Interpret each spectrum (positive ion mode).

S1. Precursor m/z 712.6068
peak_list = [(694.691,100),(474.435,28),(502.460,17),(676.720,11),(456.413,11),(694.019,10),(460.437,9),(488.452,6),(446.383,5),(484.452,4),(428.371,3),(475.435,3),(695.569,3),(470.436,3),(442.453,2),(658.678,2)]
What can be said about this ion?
Ion formula C42H82NO7+; adduct and structure open. This scan alone may not settle the call. It comes off at 1282 s.

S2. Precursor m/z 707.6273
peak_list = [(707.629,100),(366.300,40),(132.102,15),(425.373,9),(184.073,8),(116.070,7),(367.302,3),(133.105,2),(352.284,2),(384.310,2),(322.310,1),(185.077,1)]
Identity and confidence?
Formula candidates: C43H83N2O5+ 0.79. If C43H83N2O5+: assigned ions: 425.373 C25H49N2O3+, 384.310 C22H42NO4+, 366.300 C22H40NO3+, 352.284 C21H38NO3+, 132.102 C6H14NO2+, 116.070 C5H10NO2+. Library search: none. It comes off at 1240 s.

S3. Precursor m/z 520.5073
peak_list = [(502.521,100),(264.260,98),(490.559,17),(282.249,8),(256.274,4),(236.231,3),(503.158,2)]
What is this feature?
Ion formula C34H66NO2+; adduct and structure open. This scan alone may not settle the call. Much of the strong signal is not assigned to this ion. It comes off at 1273 s.

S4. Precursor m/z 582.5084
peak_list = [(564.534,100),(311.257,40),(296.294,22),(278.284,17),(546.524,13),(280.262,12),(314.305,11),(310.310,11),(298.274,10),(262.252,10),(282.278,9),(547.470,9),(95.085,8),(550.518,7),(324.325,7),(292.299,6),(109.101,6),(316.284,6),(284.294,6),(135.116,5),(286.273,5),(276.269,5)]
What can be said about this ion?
Ion formula C35H68NO5+; adduct and structure open. Likely class: Glycerolipids. It comes off at 1264 s.
Peak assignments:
95.085 C7H11+
109.101 C8H13+
135.116 C10H15+
262.252 C18H32N+
276.269 C19H34N+
278.284 C19H36N+
280.262 C18H34NO+
282.278 C18H36NO+
284.294 C18H38NO+
286.273 C17H36NO2+
292.299 C20H38N+
296.294 C19H38NO+
298.274 C18H36NO2+
310.310 C20H40NO+
311.257 C19H35O3+
314.305 C19H40NO2+
316.284 C18H38NO3+
324.325 C21H42NO+
547.470 C35H63O4+ loss of H2O + NH3

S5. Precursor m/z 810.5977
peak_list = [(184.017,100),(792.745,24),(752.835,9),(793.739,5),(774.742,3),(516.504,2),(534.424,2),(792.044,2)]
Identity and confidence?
Ion formula C46H85NO8P+; adduct and structure open. It comes off at 1236 s.

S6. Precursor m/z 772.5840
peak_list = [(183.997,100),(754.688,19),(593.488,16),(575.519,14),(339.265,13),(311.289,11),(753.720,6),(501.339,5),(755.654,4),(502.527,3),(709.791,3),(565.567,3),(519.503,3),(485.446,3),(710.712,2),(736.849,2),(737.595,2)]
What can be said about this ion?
Ion formula probably C43H83NO8P+. This scan alone may not settle the call. It comes off at 1240 s.

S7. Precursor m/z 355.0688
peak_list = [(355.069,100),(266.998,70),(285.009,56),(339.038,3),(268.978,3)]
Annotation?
Reads as siloxane background ion. It comes off at 1250 s.

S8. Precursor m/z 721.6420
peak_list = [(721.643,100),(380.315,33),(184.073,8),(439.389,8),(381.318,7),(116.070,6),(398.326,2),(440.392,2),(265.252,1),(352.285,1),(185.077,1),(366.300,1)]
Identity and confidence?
Formula candidates: C44H85N2O5+ 0.72. If C44H85N2O5+: fragment formulas: 439.389 C26H51N2O3+, 398.326 C23H44NO4+, 380.315 C23H42NO3+, 352.285 C21H38NO3+, 265.252 C18H33O+, 116.070 C5H10NO2+. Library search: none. It comes off at 1270 s.

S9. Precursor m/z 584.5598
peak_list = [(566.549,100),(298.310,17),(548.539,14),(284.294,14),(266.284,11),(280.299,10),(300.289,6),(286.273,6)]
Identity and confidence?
Tentatively the lipid Cer 36:0;O3 (C36H73NO4, [M+H]+). It comes off at 1272 s.
Peak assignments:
266.284 C18H36N+
280.299 C19H38N+
284.294 C18H38NO+
286.273 C17H36NO2+
298.310 C19H40NO+
300.289 C18H38NO2+
548.539 C36H70NO2+ loss of 2 H2O
566.549 C36H72NO3+ loss of H2O

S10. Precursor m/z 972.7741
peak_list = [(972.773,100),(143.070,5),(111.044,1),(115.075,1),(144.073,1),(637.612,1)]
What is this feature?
Fragments with one fitting formula: 143.070 C7H11O3+, 115.075 C6H11O2+, 111.044 C6H7O2+. No confident formula. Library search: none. It comes off at 1259 s.

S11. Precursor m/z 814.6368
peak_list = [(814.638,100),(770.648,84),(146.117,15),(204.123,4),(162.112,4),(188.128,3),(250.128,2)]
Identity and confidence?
Neutral losses: CO2 to 770.648. Fragments with one fitting formula: 146.117 C7H16NO2+. No confident formula. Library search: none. It comes off at 1253 s.

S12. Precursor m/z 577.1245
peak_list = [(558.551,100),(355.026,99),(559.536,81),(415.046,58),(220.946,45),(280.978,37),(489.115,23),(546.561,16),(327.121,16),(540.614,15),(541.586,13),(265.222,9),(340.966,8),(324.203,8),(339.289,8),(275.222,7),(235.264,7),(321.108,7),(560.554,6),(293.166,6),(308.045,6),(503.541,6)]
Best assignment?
Reads as siloxane background ion. This scan alone may not settle the call. It comes off at 1251 s.

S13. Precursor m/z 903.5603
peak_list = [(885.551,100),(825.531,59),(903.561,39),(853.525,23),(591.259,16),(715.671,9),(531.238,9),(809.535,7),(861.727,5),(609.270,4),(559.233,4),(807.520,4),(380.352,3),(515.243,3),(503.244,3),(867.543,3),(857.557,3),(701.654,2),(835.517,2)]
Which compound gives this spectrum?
Likely formula C55H74N4O7 ([M+H]+, ion C55H75N4O7+). Likely class: Tetrapyrroles and derivatives. It comes off at 1264 s.
Peak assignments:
559.233 C34H31N4O4+
591.259 C35H35N4O5+
609.270 C35H37N4O6+
825.531 C53H69N4O4+ loss of C2H6O3
853.525 C54H69N4O5+ loss of CH6O2
885.551 C55H73N4O6+ loss of H2O
903.561 precursor

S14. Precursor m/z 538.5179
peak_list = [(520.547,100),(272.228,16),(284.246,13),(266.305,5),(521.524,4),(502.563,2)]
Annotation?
Ion formula probably C34H68NO3+. This scan alone may not settle the call. It comes off at 1273 s.

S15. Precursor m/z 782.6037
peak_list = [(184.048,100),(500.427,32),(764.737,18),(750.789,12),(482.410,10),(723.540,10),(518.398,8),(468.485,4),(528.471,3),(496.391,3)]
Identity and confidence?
Ion formula probably C45H85NO7P+. Much of the strong signal is not assigned to this ion. It comes off at 1268 s.

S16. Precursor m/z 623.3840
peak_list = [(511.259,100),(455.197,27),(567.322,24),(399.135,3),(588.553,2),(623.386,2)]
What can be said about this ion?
Neutral losses: C4H8 to 567.322. Formula candidates: C38H56O5P+ 0.29. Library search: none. It comes off at 1270 s.

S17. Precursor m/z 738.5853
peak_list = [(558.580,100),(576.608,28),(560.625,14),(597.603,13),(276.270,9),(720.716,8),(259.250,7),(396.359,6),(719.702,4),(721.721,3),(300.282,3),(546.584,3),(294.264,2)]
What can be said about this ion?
Ion formula probably C43H80NO8+. It comes off at 1236 s.

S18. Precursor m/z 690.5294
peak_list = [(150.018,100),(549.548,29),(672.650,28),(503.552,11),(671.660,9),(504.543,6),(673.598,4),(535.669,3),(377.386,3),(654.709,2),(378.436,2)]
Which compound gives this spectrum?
Reads as inorganic or metal-containing ion. This scan alone may not settle the call. It comes off at 1260 s.

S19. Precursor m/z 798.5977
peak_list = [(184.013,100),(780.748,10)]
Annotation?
Ion formula probably C45H85NO8P+. This scan alone may not settle the call. It comes off at 1264 s.

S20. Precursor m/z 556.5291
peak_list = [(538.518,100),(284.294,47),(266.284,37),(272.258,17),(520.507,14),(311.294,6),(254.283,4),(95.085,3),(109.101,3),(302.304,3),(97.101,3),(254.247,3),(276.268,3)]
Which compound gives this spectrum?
Likely the lipid Cer 34:0;O3 (C34H69NO4, [M+H]+). It comes off at 1268 s.
Peak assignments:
254.283 C17H36N+
266.284 C18H36N+
272.258 C16H34NO2+
284.294 C18H38NO+
311.294 C20H39O2+
520.507 C34H66NO2+ loss of 2 H2O
538.518 C34H68NO3+ loss of H2O

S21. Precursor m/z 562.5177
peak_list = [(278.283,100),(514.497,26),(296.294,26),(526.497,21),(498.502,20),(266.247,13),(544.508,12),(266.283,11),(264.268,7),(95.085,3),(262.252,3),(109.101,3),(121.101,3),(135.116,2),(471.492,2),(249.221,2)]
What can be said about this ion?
Tentatively the lipid Cer 36:3;O2 (C36H67NO3, [M+H]+). It comes off at 1273 s.
Peak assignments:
264.268 C18H34N+
266.247 C17H32NO+
266.283 C18H36N+
278.283 C19H36N+
296.294 C19H38NO+
498.502 C35H64N+ loss of CH2O2 + H2O
514.497 C35H64NO+ loss of CH4O2
526.497 C36H64NO+ loss of 2 H2O
544.508 C36H66NO2+ loss of H2O

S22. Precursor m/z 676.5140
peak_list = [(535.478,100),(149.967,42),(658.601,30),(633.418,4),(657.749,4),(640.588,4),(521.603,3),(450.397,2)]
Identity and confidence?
Reads as inorganic or metal-containing ion. This scan alone may not settle the call. It comes off at 1238 s.

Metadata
Source given for the study: soil microbial community
Instrument: LTQ Orbitrap Velos Pro
Study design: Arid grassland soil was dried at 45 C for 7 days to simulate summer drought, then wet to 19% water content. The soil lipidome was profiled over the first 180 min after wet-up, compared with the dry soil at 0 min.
Material: arid grassland soil
Method: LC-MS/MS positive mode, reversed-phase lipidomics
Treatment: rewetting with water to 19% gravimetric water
Time: 20 min after wet-up
Title: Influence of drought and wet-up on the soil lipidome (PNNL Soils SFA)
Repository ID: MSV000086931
